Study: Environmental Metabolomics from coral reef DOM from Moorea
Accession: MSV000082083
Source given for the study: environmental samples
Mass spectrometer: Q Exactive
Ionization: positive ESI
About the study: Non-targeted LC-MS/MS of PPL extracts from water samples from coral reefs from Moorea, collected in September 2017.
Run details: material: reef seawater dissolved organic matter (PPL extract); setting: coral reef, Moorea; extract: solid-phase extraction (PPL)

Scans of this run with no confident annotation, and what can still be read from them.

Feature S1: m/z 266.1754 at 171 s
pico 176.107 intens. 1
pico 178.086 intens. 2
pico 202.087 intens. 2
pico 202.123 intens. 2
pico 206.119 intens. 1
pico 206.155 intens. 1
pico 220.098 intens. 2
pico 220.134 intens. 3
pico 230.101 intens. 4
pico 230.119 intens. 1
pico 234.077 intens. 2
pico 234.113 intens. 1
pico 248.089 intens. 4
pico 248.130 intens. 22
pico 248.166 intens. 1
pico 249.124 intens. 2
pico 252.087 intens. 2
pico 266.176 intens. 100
Ion formula probably C15H24NO3+.

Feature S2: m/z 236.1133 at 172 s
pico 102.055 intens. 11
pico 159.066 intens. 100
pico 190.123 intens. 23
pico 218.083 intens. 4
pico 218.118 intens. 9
Likely triacetin, CC(=O)OCC(COC(C)=O)OC(C)=O (C9H14O6, [M+NH4]+). (p = 0.80).
Possible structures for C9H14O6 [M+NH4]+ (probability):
- triacetin, CC(=O)OCC(COC(C)=O)OC(C)=O: 0.80
- 1,1-diacetyloxypropan-2-yl acetate, CC(=O)OC(C)C(OC(C)=O)OC(C)=O: 0.04
- something else: 0.16
Peak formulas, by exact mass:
- 159.066 = C7H11O4+ (loss of C2H7NO2)

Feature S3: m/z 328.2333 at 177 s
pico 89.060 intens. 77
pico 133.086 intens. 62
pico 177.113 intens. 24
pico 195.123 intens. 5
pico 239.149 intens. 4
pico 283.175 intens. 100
Tentatively CCOCCOCCOCCOCCOCCOCCO (C14H30O7, [M+NH4]+). (p = 0.62).
Possible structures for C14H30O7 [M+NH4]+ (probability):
- CCOCCOCCOCCOCCOCCOCCO: 0.62
- something else: 0.38
Peak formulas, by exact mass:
- 89.060 = C4H9O2+
- 133.086 = C6H13O3+ (loss of C8H21NO4)
- 177.113 = C8H17O4+ (loss of C6H17NO3)
- 195.123 = C8H19O5+ (loss of C6H15NO2)
- 239.149 = C10H23O6+ (loss of C4H11NO)
- 283.175 = C12H27O7+ (loss of C2H7N)

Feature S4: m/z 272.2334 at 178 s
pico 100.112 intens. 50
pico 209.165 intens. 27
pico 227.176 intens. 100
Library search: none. Ranked ion formulas (unconfirmed): C14H30N3O2+ (96% of fragment height). The first would be C14H29N3O2 as [M+H]+. Under C14H30N3O2+: fragment formulas: 227.176 C12H23N2O2+, 209.165 C12H21N2O+, 100.112 C6H14N+. Precursor loses C2H7N to 227.176.

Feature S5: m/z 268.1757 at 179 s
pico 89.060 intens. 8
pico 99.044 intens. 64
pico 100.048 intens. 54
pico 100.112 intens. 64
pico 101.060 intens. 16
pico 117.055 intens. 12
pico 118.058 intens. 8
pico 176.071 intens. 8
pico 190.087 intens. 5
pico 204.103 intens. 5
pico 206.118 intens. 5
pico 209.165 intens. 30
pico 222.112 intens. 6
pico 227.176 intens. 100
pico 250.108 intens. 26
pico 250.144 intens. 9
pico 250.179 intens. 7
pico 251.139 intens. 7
Ion formula C11H26NO6+; adduct and structure open. This scan alone may not settle the call.

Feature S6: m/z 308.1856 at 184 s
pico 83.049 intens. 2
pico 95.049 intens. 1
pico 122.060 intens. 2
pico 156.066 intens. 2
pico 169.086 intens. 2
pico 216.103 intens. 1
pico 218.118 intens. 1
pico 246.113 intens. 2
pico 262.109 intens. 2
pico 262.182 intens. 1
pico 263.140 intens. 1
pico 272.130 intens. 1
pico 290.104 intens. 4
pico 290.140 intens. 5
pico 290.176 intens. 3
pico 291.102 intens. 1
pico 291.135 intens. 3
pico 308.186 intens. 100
Ion formula probably C17H26NO4+.

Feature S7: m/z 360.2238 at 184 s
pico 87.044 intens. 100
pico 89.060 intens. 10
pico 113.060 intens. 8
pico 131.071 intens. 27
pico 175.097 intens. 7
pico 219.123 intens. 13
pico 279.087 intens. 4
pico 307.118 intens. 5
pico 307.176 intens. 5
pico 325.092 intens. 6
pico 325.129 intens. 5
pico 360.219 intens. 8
Ion formula probably C14H34NO9+. This ion alone may not settle the call. (p = 0.85).
Peak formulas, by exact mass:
- 87.044 = C4H7O2+
- 89.060 = C4H9O2+
- 113.060 = C6H9O2+
- 131.071 = C6H11O3+
- 175.097 = C8H15O4+ (loss of C6H19NO5)
- 307.176 = C14H27O7+ (loss of 2 H2O + NH3)
- 360.219 = C14H34NO9+ (precursor)

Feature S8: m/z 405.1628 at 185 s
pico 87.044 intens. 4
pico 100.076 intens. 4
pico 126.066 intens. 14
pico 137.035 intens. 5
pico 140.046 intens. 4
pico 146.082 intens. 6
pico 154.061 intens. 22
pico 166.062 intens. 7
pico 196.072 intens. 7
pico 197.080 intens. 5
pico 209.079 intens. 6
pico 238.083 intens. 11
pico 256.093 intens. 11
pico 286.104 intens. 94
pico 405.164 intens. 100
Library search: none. Ranked ion formulas (unconfirmed): C15H25N4O9+ (100% of fragment height). Low-mass fragments fit 154.061 C6H8N3O2+, 146.082 C6H12NO3+, 126.066 C5H8N3O+.

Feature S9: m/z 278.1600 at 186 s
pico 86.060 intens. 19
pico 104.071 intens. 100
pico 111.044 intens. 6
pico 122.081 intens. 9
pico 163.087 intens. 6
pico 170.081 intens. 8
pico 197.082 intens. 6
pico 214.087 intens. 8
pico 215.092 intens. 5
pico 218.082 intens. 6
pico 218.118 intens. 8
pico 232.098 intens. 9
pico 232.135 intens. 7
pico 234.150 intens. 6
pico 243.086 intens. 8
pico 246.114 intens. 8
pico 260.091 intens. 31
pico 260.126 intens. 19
Ion formula probably C12H24NO6+. (p = 0.56).
Peak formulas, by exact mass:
- 86.060 = C4H8NO+ (loss of C8H16O5)
- 104.071 = C4H10NO2+ (loss of C8H14O4)
- 111.044 = C6H7O2+ (loss of C6H17NO4)
- 122.081 = C4H12NO3+ (loss of C8H12O3)
- 197.082 = C10H13O4+ (loss of C2H11NO2)
- 215.092 = C10H15O5+ (loss of C2H9NO)

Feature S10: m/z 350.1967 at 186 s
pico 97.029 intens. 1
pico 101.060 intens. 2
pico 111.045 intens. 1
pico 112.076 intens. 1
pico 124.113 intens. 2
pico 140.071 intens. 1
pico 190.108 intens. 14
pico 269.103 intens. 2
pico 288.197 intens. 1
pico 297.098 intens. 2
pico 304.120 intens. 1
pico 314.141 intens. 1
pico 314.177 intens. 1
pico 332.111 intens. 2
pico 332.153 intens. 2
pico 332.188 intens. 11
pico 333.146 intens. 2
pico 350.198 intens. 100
Ion formula probably C19H28NO5+. This scan alone may not settle the call. (p = 0.83).
Peak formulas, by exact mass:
- 97.029 = C5H5O2+
- 101.060 = C5H9O2+
- 111.045 = C6H7O2+
- 112.076 = C6H10NO+
- 124.113 = C8H14N+
- 140.071 = C7H10NO2+
- 190.108 = C8H16NO4+ (loss of C11H12O)
- 288.197 = C18H26NO2+ (loss of CH2O3)
- 332.188 = C19H26NO4+ (loss of H2O)
- 350.198 = C19H28NO5+ (precursor)

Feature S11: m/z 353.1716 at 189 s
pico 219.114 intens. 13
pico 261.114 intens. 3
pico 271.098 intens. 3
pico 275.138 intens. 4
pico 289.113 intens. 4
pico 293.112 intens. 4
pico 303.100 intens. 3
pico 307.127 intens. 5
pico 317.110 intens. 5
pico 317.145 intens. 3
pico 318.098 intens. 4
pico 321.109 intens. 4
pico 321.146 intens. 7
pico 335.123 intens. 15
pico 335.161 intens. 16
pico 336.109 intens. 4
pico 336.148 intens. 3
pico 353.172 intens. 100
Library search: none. No formula scored well. Precursor loses H2O to 335.161, CH4O to 321.146.

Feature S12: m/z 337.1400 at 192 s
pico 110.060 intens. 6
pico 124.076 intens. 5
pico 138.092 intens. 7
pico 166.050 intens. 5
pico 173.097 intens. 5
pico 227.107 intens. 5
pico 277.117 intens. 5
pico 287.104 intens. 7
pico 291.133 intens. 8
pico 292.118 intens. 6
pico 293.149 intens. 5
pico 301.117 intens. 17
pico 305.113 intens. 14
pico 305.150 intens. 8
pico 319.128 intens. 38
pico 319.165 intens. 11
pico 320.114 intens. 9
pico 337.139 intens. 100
Ion formula probably C16H21N2O6+. (p = 0.76).
Peak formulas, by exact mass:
- 110.060 = C6H8NO+
- 124.076 = C7H10NO+
- 138.092 = C8H12NO+ (loss of C8H9NO5)
- 166.050 = C8H8NO3+ (loss of C8H13NO3)
- 173.097 = C12H13O+ (loss of C4H8N2O5)
- 227.107 = C15H15O2+ (loss of CH6N2O4)
- 287.104 = C15H15N2O4+ (loss of CH6O2)
- 292.118 = C15H18NO5+ (loss of CH3NO)
- 293.149 = C15H21N2O4+ (loss of CO2)
- 305.113 = C15H17N2O5+ (loss of CH4O)
- 319.128 = C16H19N2O5+ (loss of H2O)
- 320.114 = C16H18NO6+ (loss of NH3)
- 337.139 = C16H21N2O6+ (precursor)

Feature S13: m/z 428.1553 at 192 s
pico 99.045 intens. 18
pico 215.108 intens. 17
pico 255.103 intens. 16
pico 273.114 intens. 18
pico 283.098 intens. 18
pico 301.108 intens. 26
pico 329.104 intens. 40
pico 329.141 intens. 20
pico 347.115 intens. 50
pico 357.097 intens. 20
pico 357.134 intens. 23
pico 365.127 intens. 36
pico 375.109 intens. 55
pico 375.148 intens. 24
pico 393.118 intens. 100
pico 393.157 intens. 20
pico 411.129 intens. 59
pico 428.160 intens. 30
Ion C19H26NO10+, likely [M+NH4]+ of C19H22O10; structure open. (p = 0.89).
Peak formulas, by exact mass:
- 99.045 = C5H7O2+
- 283.098 = C17H15O4+ (loss of C2H11NO6)
- 301.108 = C17H17O5+ (loss of C2H9NO5)
- 329.104 = C18H17O6+ (loss of CH9NO4)
- 357.097 = C19H17O7+ (loss of H9NO3)
- 375.109 = C19H19O8+ (loss of 2 H2O + NH3)
- 393.118 = C19H21O9+ (loss of H2O + NH3)
- 411.129 = C19H23O10+ (loss of NH3)
- 428.160 = C19H26NO10+ (precursor)

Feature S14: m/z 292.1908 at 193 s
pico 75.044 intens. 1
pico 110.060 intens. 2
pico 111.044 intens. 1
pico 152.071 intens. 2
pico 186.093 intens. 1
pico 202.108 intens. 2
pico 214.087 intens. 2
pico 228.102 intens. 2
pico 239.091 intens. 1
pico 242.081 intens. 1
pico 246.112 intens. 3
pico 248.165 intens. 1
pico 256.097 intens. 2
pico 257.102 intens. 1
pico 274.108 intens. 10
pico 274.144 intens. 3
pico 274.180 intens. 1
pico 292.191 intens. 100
Ion formula probably C17H26NO3+.

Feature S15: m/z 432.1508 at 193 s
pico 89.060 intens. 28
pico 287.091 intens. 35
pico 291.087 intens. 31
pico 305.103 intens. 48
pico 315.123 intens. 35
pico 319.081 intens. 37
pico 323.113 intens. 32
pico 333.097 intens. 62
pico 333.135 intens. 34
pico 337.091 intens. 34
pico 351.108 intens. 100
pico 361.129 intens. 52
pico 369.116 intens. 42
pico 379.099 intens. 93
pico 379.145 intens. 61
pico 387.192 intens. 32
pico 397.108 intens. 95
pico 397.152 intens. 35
Ion C18H26NO11+, likely [M+NH4]+ of C18H22O11; structure open. (p = 0.89).
Peak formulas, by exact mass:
- 89.060 = C4H9O2+
- 287.091 = C16H15O5+ (loss of C2H11NO6)
- 291.087 = C15H15O6+ (loss of C3H11NO5)
- 305.103 = C16H17O6+ (loss of C2H9NO5)
- 319.081 = C16H15O7+ (loss of C2H11NO4)
- 323.113 = C16H19O7+ (loss of C2H7NO4)
- 333.097 = C17H17O7+ (loss of CH9NO4)
- 337.091 = C16H17O8+ (loss of C2H9NO3)
- 351.108 = C17H19O8+ (loss of CH7NO3)

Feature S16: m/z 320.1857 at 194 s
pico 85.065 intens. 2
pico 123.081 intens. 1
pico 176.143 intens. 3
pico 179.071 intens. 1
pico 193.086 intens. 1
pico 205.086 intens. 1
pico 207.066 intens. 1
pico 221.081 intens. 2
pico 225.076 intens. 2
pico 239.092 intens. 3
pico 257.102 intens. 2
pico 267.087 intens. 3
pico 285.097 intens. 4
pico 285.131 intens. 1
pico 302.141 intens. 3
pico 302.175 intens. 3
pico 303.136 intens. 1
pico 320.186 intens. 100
Ion formula C18H26NO4+; adduct and structure open. This scan alone may not settle the call. (p = 0.92).
Peak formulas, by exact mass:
- 85.065 = C5H9O+
- 123.081 = C8H11O+ (loss of C10H15NO3)
- 176.143 = C12H18N+ (loss of C6H8O4)
- 179.071 = C10H11O3+ (loss of C8H15NO)
- 193.086 = C11H13O3+ (loss of C7H13NO)
- 205.086 = C12H13O3+ (loss of C6H13NO)
- 207.066 = C11H11O4+ (loss of C7H15N)
- 221.081 = C12H13O4+ (loss of C6H13N)
- 302.175 = C18H24NO3+ (loss of H2O)
- 320.186 = C18H26NO4+ (precursor)

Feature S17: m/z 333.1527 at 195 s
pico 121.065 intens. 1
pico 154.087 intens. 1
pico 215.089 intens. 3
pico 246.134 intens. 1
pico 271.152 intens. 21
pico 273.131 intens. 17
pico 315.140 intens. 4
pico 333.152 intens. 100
Ion C13H26NaO8+, likely [M+Na]+ of C13H26O8; structure open. This ion alone may not settle the call. (p = 0.85).
Peak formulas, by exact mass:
- 121.065 = C8H9O+
- 215.089 = C8H16NaO5+ (loss of C5H10O3)
- 271.152 = C12H24NaO5+ (loss of CH2O3)
- 273.131 = C11H22NaO6+ (loss of C2H4O2)
- 333.152 = C13H26NaO8+ (precursor)

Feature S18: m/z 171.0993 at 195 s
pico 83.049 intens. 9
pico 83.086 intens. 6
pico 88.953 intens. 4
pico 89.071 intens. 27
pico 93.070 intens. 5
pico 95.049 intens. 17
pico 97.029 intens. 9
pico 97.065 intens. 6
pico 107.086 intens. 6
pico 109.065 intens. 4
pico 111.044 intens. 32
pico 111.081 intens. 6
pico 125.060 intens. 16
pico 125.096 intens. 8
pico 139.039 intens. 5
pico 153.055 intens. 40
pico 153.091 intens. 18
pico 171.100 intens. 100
Ion formula C7H16NaO3+; adduct and structure open. This ion alone may not settle the call.

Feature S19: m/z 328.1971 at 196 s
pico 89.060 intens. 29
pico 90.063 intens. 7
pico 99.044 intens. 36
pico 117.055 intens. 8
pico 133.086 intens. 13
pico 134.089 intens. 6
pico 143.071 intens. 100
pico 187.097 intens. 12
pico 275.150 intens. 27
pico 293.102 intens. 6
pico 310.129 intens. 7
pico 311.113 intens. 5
Tentatively O=C(O)CCOCCOCCOCCOCCOCCO (C13H26O8, [M+NH4]+). Class: Carboxylic acids and derivatives. This scan alone may not settle the call. (p = 0.53).
Possible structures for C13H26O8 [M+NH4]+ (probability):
- O=C(O)CCOCCOCCOCCOCCOCCO: 0.53
- something else: 0.47
Peak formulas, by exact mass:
- 89.060 = C4H9O2+
- 99.044 = C5H7O2+
- 117.055 = C5H9O3+
- 133.086 = C6H13O3+ (loss of C7H17NO5)
- 143.071 = C7H11O3+ (loss of C6H19NO5)
- 275.150 = C13H23O6+ (loss of 2 H2O + NH3)

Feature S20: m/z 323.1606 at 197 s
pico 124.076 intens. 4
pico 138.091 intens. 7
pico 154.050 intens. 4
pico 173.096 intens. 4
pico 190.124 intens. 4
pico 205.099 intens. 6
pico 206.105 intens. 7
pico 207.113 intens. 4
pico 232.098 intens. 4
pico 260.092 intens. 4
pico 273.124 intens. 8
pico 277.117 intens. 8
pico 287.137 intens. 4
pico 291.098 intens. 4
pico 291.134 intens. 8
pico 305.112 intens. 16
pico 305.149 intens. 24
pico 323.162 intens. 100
Ion formula probably C16H23N2O5+. (p = 0.89).
Peak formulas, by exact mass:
- 124.076 = C7H10NO+ (loss of C9H13NO4)
- 138.091 = C8H12NO+ (loss of C8H11NO4)
- 154.050 = C7H8NO3+ (loss of C9H15NO2)
- 173.096 = C12H13O+ (loss of C4H10N2O4)
- 190.124 = C12H16NO+ (loss of C4H7NO4)
- 206.105 = C11H14N2O2+•
- 207.113 = C11H15N2O2+ (loss of C5H8O3)
- 232.098 = C13H14NO3+ (loss of C3H9NO2)
- 260.092 = C14H14NO4+ (loss of C2H9NO)
- 273.124 = C15H17N2O3+ (loss of CH6O2)
- 291.134 = C15H19N2O4+ (loss of CH4O)
- 305.149 = C16H21N2O4+ (loss of H2O)
- 323.162 = C16H23N2O5+ (precursor)

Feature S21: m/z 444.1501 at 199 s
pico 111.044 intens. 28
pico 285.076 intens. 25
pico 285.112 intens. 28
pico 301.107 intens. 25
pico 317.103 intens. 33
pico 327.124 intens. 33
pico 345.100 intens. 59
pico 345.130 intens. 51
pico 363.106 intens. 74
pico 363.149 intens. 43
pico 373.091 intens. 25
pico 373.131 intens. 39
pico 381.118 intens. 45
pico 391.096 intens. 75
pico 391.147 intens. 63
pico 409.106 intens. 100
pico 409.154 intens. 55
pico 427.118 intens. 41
Ion formula C19H26NO11+; adduct and structure open. This scan alone may not settle the call. (p = 0.95).
Peak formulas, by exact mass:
- 111.044 = C6H7O2+
- 285.076 = C16H13O5+ (loss of C3H13NO6)
- 285.112 = C17H17O4+ (loss of C2H9NO7)
- 301.107 = C17H17O5+ (loss of C2H9NO6)
- 317.103 = C17H17O6+ (loss of C2H9NO5)
- 381.118 = C18H21O9+ (loss of CH5NO2)
- 391.147 = C16H25NO10+•

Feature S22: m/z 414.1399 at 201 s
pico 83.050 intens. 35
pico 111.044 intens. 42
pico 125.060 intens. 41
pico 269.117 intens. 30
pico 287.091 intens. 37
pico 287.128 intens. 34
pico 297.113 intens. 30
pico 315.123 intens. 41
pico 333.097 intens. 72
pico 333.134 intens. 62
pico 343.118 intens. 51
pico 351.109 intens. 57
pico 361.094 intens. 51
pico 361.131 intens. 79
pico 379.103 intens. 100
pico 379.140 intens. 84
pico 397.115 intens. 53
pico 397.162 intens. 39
Ion C18H24NO10+, likely [M+NH4]+ of C18H20O10; structure open. (p = 0.87).
Peak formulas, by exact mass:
- 83.050 = C5H7O+
- 111.044 = C6H7O2+
- 125.060 = C7H9O2+
- 269.117 = C17H17O3+ (loss of CH7NO7)
- 287.091 = C16H15O5+ (loss of C2H9NO5)
- 287.128 = C17H19O4+ (loss of CH5NO6)
- 333.097 = C17H17O7+ (loss of CH7NO3)
- 351.109 = C17H19O8+ (loss of CH5NO2)
- 361.094 = C18H17O8+ (loss of 2 H2O + NH3)
- 379.103 = C18H19O9+ (loss of H2O + NH3)
- 397.115 = C18H21O10+ (loss of NH3)

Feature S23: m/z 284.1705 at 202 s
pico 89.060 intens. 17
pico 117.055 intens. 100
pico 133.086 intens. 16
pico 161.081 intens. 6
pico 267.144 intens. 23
Tentatively COC(=O)COCCOCCOCCOCCO (C11H22O7, [M+NH4]+). (p = 0.69).
Possible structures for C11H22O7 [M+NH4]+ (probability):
- COC(=O)COCCOCCOCCOCCO: 0.69
- something else: 0.31
Peak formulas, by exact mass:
- 89.060 = C4H9O2+ (loss of C7H17NO5)
- 117.055 = C5H9O3+ (loss of C6H17NO4)
- 133.086 = C6H13O3+ (loss of C5H13NO4)
- 267.144 = C11H23O7+ (loss of NH3)

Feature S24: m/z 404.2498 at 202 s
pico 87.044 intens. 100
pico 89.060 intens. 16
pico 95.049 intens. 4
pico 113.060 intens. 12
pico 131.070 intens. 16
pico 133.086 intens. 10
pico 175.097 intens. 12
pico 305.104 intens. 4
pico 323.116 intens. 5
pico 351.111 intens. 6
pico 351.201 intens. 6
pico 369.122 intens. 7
Ion formula probably C16H38NO10+. This ion alone may not settle the call. (p = 0.71).
Peak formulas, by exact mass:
- 87.044 = C4H7O2+
- 89.060 = C4H9O2+
- 95.049 = C6H7O+
- 113.060 = C6H9O2+
- 131.070 = C6H11O3+
- 133.086 = C6H13O3+
- 175.097 = C8H15O4+
- 351.201 = C16H31O8+ (loss of 2 H2O + NH3)

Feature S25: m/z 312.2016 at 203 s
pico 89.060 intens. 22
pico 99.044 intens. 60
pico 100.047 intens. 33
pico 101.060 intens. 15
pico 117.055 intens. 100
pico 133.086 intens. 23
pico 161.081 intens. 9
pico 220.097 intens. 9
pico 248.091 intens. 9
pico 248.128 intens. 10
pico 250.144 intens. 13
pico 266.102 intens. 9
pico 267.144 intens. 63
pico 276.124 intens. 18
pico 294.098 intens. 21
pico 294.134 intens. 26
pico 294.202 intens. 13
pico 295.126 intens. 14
Ion C13H30NO7+, likely [M+NH4]+ of C13H26O7; structure open. (p = 0.75).
Peak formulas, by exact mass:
- 89.060 = C4H9O2+
- 99.044 = C5H7O2+
- 101.060 = C5H9O2+
- 117.055 = C5H9O3+ (loss of C8H21NO4)
- 133.086 = C6H13O3+ (loss of C7H17NO4)
- 161.081 = C7H13O4+ (loss of C6H17NO3)
- 267.144 = C11H23O7+ (loss of C2H7N)
